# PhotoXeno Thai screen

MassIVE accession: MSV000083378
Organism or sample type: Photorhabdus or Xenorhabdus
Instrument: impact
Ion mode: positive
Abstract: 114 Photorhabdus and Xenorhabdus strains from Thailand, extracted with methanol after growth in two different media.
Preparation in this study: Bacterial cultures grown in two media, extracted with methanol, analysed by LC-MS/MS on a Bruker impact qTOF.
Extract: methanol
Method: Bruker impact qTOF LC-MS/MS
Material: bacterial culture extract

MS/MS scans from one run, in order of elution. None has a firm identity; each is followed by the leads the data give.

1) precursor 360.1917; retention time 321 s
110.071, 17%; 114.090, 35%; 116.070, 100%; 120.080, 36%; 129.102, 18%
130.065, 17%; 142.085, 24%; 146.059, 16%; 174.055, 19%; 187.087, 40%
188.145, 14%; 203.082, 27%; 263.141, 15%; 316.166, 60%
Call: Fragments with one fitting formula: 116.070 C5H10NO2+. Ranked ion formulas (unconfirmed): C16H30N3O4S+ (score 0.09, explains 96%).

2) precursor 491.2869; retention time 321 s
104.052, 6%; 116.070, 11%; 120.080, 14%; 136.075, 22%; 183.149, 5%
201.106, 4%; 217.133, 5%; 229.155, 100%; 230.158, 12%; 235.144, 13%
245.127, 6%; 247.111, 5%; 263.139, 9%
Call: Likely formula C25H38N4O6 ([M+H]+, ion C25H39N4O6+). This scan alone may not settle the call. Estimated probability 0.75.
Assigned peaks: 116.070: C5H10NO2+ | 136.075: C8H10NO+ | 183.149: C10H19N2O+ | 217.133: C13H17N2O+ | 229.155: C11H21N2O3+ | 245.127: C14H17N2O2+ | 247.111: C18H15O+
Chance of each structure for C25H38N4O6 [M+H]+: tyrosyl-l-valyl-l-prolyl-l-leucine, CC(C)CC(NC(=O)C1CCCN1C(=O)C(NC(=O)C(N)Cc1ccc(O)cc1)C(C)C)C(=O)O, p=0.33 | CCC(C)C(NC(=O)C1CCCN1C(=O)C(NC(=O)C(N)Cc1ccc(O)cc1)C(C)C)C(=O)O (in silico), p=0.06 | not listed, p=0.61

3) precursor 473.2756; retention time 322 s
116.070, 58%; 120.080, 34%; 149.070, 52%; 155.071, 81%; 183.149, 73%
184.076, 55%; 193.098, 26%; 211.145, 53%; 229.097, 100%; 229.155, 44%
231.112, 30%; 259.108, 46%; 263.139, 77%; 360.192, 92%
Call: Fragments with one fitting formula: 116.070 C5H10NO2+. Ranked ion formulas (unconfirmed): C30H37N2O3+ (score 0.09, explains 96%).

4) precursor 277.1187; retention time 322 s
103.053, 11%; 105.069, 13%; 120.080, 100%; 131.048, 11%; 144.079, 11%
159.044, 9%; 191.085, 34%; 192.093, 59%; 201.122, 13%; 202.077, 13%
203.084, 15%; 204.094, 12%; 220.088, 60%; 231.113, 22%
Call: Mass differences fit CH2O2 to 231.113. Ranked ion formulas (unconfirmed): C11H21N2O4S+ (score 0.20, explains 83%).

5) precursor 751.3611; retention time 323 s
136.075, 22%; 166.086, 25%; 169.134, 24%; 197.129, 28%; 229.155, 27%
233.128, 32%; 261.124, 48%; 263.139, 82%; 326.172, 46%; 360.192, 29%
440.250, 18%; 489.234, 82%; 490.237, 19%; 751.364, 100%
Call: [M+H]+ of C38H50N6O10; probably CC(C)C(NC(=O)C1CCCN1C(=O)C(N)Cc1ccc(O)cc1)C(=O)NC(CCC(=O)O)C(=O)N1CCCC1C(=O)NC(Cc1ccccc1)C(=O)O or a near isomer. Estimated probability 0.77.
Assigned peaks: 136.075: C8H10NO+ | 166.086: C9H12NO2+ | 169.134: C9H17N2O+ | 197.129: C10H17N2O2+ | 229.155: C11H21N2O3+ | 751.364: C38H51N6O10+ precursor
Chance of each structure for C38H50N6O10 [M+H]+: CC(C)C(NC(=O)C1CCCN1C(=O)C(N)Cc1ccc(O)cc1)C(=O)NC(CCC(=O)O)C(=O)N1CCCC1C(=O)NC(Cc1ccccc1)C(=O)O, p=0.77 | not listed, p=0.23

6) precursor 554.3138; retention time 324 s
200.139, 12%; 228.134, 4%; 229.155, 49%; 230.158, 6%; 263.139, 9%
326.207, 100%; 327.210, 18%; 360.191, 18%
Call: Likely formula C26H43N5O8 ([M+H]+, ion C26H44N5O8+). Class: Polypeptides. This scan alone may not settle the call. Estimated probability 0.86.
Assigned peaks: 200.139: C9H18N3O2+ | 228.134: C10H18N3O3+ | 229.155: C11H21N2O3+
Chance of each structure for C26H43N5O8 [M+H]+: CCC(C)C(NC(=O)C1CCCN1C(=O)C1CCCN1C(=O)C(NC(=O)C(N)CC(=O)O)C(C)CC)C(=O)O (in silico), p=0.07 | CCC(C)C(NC(=O)C(N)CC(=O)O)C(=O)N1CCCC1C(=O)N1CCCC1C(=O)NC(CC(C)C)C(=O)O (in silico), p=0.03 | not listed, p=0.90

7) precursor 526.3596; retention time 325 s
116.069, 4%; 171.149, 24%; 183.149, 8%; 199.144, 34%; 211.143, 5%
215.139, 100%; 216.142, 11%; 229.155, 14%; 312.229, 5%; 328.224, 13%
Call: Likely formula C26H47N5O6 ([M+H]+, ion C26H48N5O6+). Estimated probability 0.75.
Assigned peaks: 116.069: C5H10NO2+ | 171.149: C9H19N2O+ | 183.149: C10H19N2O+ | 199.144: C10H19N2O2+ | 211.143: C11H19N2O2+ | 215.139: C10H19N2O3+ | 312.229: C16H30N3O3+ | 328.224: C16H30N3O4+

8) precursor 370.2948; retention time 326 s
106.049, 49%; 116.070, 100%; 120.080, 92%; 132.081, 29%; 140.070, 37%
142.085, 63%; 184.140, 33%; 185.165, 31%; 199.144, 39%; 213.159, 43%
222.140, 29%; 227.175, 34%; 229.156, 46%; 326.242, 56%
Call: Best ion formula, uncertain: C21H40NO4+. This scan alone may not settle the call. Estimated probability 0.70.
Assigned peaks: 106.049: C3H8NO3+ | 116.070: C5H10NO2+ | 132.081: C9H10N+ | 140.070: C7H10NO2+ | 142.085: C7H12NO2+

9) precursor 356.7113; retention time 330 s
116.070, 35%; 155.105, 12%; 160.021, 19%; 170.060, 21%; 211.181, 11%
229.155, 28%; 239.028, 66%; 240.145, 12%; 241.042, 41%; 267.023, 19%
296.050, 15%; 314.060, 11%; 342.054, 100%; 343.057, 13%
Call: Fragments with one fitting formula: 116.070 C5H10NO2+.

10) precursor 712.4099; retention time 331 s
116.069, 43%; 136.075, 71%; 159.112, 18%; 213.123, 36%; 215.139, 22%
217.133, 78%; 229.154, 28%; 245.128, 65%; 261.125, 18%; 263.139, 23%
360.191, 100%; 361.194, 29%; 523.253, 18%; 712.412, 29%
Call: Fragments with one fitting formula: 116.069 C5H10NO2+.

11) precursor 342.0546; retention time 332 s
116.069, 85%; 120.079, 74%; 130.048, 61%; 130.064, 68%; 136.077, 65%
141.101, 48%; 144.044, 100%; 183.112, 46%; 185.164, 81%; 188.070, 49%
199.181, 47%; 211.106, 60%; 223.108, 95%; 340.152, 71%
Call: Best ion formula, uncertain: C16H12N3O4S+. This scan alone may not settle the call. Much of the strong signal is not assigned to this ion.

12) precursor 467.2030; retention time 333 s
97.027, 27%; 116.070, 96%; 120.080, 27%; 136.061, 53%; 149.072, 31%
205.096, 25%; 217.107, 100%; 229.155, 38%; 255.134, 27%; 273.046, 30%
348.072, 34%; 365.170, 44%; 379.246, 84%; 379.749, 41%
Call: Best ion formula, uncertain: C22H31N2O9+. Another ion of the same compound would help confirm this. Estimated probability 0.63.
Assigned peaks: 97.027: C5H5O2+ | 116.070: C5H10NO2+ | 136.061: C4H10NO4+ | 149.072: C8H9N2O+ | 205.096: C11H13N2O2+ | 217.107: C10H17O5+ | 365.170: C18H25N2O6+

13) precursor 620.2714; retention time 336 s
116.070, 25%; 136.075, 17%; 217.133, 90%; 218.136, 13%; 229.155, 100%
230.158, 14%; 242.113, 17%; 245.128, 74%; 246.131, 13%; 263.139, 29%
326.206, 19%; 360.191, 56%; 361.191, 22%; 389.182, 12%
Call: Likely formula C29H41N5O8S ([M+H]+, ion C29H42N5O8S+). Estimated probability 0.84.
Assigned peaks: 116.070: C5H10NO2+ | 136.075: C8H10NO+
Chance of each structure for C29H41N5O8S [M+H]+: CSCCC(NC(=O)C(N)CCC(=O)O)C(=O)N1CCCC1C(=O)NC(Cc1ccccc1)C(=O)N1CCCC1C(=O)O (in silico), p=0.21 | not listed, p=0.79

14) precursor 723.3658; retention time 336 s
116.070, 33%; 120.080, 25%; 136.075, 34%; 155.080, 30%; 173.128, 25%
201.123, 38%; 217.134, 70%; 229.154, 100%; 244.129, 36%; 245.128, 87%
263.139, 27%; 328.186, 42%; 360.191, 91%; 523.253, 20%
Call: Likely formula C37H50N6O9 ([M+H]+, ion C37H51N6O9+). Estimated probability 0.80.
Assigned peaks: 116.070: C5H10NO2+ | 136.075: C8H10NO+ | 155.080: C7H11N2O2+ | 173.128: C8H17N2O2+ | 201.123: C9H17N2O3+ | 217.134: C13H17N2O+ | 229.154: C11H21N2O3+ | 245.128: C14H17N2O2+

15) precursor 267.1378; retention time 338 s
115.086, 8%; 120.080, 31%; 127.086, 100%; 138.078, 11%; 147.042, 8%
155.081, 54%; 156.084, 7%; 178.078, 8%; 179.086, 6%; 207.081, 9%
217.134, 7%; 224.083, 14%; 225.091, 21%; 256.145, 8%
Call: Mass differences fit C3H6 to 225.091. Fragments with one fitting formula: 115.086 C5H11N2O+.

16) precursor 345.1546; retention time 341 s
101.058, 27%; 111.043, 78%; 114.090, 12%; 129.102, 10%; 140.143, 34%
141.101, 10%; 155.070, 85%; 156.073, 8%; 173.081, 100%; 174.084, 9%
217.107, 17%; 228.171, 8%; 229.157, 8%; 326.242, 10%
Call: The ion at 173.081 would be the monomer if this is a proton-bound dimer. Fragments with one fitting formula: 140.143 C9H18N+. Ranked ion formulas (unconfirmed): C17H21N4O4+ (score 0.10, explains 89%).

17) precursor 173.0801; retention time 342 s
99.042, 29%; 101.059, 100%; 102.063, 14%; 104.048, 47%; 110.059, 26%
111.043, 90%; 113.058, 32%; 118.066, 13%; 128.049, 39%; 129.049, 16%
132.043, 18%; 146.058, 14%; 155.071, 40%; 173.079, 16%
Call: Likely formula C8H12O4 ([M+H]+, ion C8H13O4+). Estimated probability 0.85.
Assigned peaks: 99.042: C5H7O2+ (C3H6O2 lost) | 101.059: C5H9O2+ (C3H4O2 lost) | 111.043: C6H7O2+ (C2H6O2 lost) | 113.058: C6H9O2+ (C2H4O2 lost) | 173.079: C8H13O4+ precursor

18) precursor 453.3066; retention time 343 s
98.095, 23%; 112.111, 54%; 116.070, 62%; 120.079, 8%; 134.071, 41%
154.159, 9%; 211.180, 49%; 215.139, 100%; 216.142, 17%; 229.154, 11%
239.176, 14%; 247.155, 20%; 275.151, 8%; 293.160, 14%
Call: Best ion formula, uncertain: C23H41N4O5+. This scan alone may not settle the call. Estimated probability 0.72.
Assigned peaks: 98.095: C6H12N+ | 112.111: C7H14N+ | 116.070: C5H10NO2+ | 134.071: C7H8N3+ | 154.159: C10H20N+ | 211.180: C12H23N2O+ | 215.139: C10H19N2O3+ | 229.154: C11H21N2O3+ | 293.160: C14H21N4O3+

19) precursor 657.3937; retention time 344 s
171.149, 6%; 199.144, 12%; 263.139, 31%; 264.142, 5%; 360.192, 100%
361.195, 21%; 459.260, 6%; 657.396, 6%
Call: [M+H]+ of C34H52N6O7; probably CC(C)C(N)C(=O)NC(C(=O)NC(C(=O)N1CCCC1C(=O)N1CCCC1C(=O)NC(Cc1ccccc1)C(=O)O)C(C)C)C(C)C or a near isomer. Estimated probability 0.72.
Assigned peaks: 171.149: C9H19N2O+ | 199.144: C10H19N2O2+ | 459.260: C24H35N4O5+ | 657.396: C34H53N6O7+ precursor
Chance of each structure for C34H52N6O7 [M+H]+: CC(C)C(N)C(=O)NC(C(=O)NC(C(=O)N1CCCC1C(=O)N1CCCC1C(=O)NC(Cc1ccccc1)C(=O)O)C(C)C)C(C)C, p=0.72 | not listed, p=0.28

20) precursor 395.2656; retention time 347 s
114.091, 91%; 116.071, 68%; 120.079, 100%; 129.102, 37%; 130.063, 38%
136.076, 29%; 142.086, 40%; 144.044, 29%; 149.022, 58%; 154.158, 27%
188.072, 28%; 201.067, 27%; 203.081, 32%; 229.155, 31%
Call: Fragments with one fitting formula: 154.158 C10H20N+, 116.071 C5H10NO2+. Ranked ion formulas (unconfirmed): C25H35N2O2+ (score 0.42, explains 94%).

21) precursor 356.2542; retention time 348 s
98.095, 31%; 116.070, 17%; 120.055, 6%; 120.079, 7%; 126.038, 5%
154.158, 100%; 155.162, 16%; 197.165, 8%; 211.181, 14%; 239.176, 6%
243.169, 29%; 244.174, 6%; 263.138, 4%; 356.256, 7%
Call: Best ion formula, uncertain: C18H34N3O4+. This scan alone may not settle the call. Estimated probability 0.73.
Assigned peaks: 98.095: C6H12N+ | 116.070: C5H10NO2+ | 120.055: C6H6N3+ | 154.158: C10H20N+ | 197.165: C11H21N2O+ | 211.181: C12H23N2O+ | 239.176: C13H23N2O2+ | 243.169: C12H23N2O3+ | 356.256: C18H34N3O4+ precursor

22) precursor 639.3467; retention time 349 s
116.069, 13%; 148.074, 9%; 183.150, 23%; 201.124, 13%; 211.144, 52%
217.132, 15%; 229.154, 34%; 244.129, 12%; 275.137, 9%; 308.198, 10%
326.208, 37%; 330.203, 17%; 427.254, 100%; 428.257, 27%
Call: Likely formula C33H46N6O7 ([M+H]+, ion C33H47N6O7+). This scan alone may not settle the call. Estimated probability 0.76.
Assigned peaks: 116.069: C5H10NO2+ | 148.074: C9H10NO+ | 183.150: C10H19N2O+ | 211.144: C11H19N2O2+ | 217.132: C13H17N2O+ | 229.154: C11H21N2O3+ | 275.137: C15H19N2O3+

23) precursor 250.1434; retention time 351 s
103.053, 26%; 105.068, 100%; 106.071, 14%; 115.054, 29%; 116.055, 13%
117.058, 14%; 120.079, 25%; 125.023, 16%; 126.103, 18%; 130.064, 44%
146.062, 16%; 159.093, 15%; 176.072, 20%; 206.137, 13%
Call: Best ion formula, uncertain: C14H20NO3+. Estimated probability 0.79.
Assigned peaks: 103.053: C8H7+ | 105.068: C8H9+ | 115.054: C9H7+ | 125.023: C6H5O3+ | 130.064: C9H8N+

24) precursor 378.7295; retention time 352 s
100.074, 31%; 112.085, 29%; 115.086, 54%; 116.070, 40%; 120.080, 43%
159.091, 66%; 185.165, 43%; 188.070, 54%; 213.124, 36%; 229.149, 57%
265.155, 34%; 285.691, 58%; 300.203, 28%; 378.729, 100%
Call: Fragments with one fitting formula: 116.070 C5H10NO2+, 115.086 C5H11N2O+.

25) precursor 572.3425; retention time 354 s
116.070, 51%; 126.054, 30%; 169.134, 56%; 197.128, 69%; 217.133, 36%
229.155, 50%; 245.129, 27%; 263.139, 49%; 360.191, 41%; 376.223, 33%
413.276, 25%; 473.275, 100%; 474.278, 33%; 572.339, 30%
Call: [M+H]+ of C30H45N5O6; a weak lead is CC(C)CC(NC(=O)C(Cc1ccccc1)NC(=O)C1CCCN1C(=O)C1CCCN1C(=O)C(N)C(C)C)C(=O)O or something close to it. Estimated probability 0.52.
Assigned peaks: 116.070: C5H10NO2+ | 126.054: C6H8NO2+ | 169.134: C9H17N2O+ | 197.128: C10H17N2O2+ | 217.133: C13H17N2O+ | 360.191: C19H26N3O4+ | 473.275: C25H37N4O5+ (C5H9NO lost) | 572.339: C30H46N5O6+ precursor
Chance of each structure for C30H45N5O6 [M+H]+: CC(C)CC(NC(=O)C(Cc1ccccc1)NC(=O)C1CCCN1C(=O)C1CCCN1C(=O)C(N)C(C)C)C(=O)O, p=0.30 | CCC(C)C(NC(=O)C(Cc1ccccc1)NC(=O)C1CCCN1C(=O)C1CCCN1C(=O)C(N)C(C)C)C(=O)O (in silico), p=0.03 | not listed, p=0.67

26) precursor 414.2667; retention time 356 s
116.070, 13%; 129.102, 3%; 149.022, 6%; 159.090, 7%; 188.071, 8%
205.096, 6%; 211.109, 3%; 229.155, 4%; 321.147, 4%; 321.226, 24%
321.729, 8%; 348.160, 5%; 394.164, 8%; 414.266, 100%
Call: Fragments with one fitting formula: 116.070 C5H10NO2+.

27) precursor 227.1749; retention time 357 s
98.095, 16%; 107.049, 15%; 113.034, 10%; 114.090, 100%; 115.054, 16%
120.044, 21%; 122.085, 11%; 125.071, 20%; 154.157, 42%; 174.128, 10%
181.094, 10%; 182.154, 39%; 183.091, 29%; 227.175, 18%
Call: The ion is C12H23N2O2+. This scan alone may not settle the call. Estimated probability 0.93.
Assigned peaks: 98.095: C6H12N+ | 107.049: C7H7O+ | 113.034: C4H5N2O2+ | 114.090: C6H12NO+ | 115.054: C9H7+ | 120.044: C7H6NO+ | 125.071: C6H9N2O+ | 154.157: C10H20N+ (C2H3NO2 lost) | 174.128: C12H16N+ (2 H2O + NH3 lost) | 182.154: C11H20NO+ (CH3NO lost) | 227.175: C12H23N2O2+ precursor

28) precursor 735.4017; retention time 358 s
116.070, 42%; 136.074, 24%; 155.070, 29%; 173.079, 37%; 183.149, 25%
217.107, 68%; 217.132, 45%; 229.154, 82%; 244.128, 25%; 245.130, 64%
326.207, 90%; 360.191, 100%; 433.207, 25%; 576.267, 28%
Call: [M+H]+ of C39H54N6O8; a weak lead is CC(C)CC(N)C(=O)NC(C(=O)NC(Cc1ccc(O)cc1)C(=O)N1CCCC1C(=O)NC(Cc1ccccc1)C(=O)N1CCCC1C(=O)O)C(C)C or something close to it. Class: Polypeptides. Estimated probability 0.51.
Assigned peaks: 116.070: C5H10NO2+ | 136.074: C8H10NO+ | 155.070: C8H11O3+ | 183.149: C10H19N2O+ | 217.132: C13H17N2O+ | 229.154: C11H21N2O3+ | 244.128: C10H18N3O4+
Chance of each structure for C39H54N6O8 [M+H]+: CC(C)CC(N)C(=O)NC(C(=O)NC(Cc1ccc(O)cc1)C(=O)N1CCCC1C(=O)NC(Cc1ccccc1)C(=O)N1CCCC1C(=O)O)C(C)C, p=0.29 | not listed, p=0.71

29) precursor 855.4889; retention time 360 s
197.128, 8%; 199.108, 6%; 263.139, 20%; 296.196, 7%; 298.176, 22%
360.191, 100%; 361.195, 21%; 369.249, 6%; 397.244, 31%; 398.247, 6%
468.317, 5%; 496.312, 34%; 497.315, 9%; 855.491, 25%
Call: [M+H]+ of C43H66N8O10; a weak lead is CC(C)C(NC(=O)C(NC(=O)C1CCCN1C(=O)C(N)C(C)O)C(C)C)C(=O)NC(C(=O)N1CCCC1C(=O)N1CCCC1C(=O)NC(Cc1ccccc1)C(=O)O)C(C)C or something close to it. Class: Polypeptides. Estimated probability 0.62.
Assigned peaks: 197.128: C10H17N2O2+ | 199.108: C9H15N2O3+ | 855.491: C43H67N8O10+ precursor
Chance of each structure for C43H66N8O10 [M+H]+: CC(C)C(NC(=O)C(NC(=O)C1CCCN1C(=O)C(N)C(C)O)C(C)C)C(=O)NC(C(=O)N1CCCC1C(=O)N1CCCC1C(=O)NC(Cc1ccccc1)C(=O)O)C(C)C, p=0.62 | not listed, p=0.38
